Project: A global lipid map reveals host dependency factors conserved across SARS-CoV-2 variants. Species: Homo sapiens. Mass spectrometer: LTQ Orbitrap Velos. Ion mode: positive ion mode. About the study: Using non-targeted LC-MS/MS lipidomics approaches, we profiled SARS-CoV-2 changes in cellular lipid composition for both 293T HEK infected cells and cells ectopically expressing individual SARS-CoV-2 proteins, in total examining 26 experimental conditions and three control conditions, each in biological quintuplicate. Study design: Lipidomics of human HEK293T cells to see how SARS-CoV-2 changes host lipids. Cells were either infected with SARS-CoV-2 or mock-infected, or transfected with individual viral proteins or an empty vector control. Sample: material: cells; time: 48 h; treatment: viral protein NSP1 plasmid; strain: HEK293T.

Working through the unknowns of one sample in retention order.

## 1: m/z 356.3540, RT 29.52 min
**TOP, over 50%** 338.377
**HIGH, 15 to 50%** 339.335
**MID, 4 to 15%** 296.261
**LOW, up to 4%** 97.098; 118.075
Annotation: Composition C22H46NO2+; not identified further. Some main peaks are unassigned, so the spectrum may be mixed.

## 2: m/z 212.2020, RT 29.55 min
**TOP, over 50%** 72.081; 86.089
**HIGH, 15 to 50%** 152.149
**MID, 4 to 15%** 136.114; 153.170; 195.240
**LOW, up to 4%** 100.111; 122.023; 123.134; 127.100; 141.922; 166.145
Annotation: Best ion formula, uncertain: C13H26NO+. This scan alone may not settle the call. Some main peaks are unassigned, so the spectrum may be mixed.

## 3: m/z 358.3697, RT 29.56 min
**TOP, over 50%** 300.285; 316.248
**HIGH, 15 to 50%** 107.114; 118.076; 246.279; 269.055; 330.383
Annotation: Best ion formula, uncertain: C22H48NO2+.
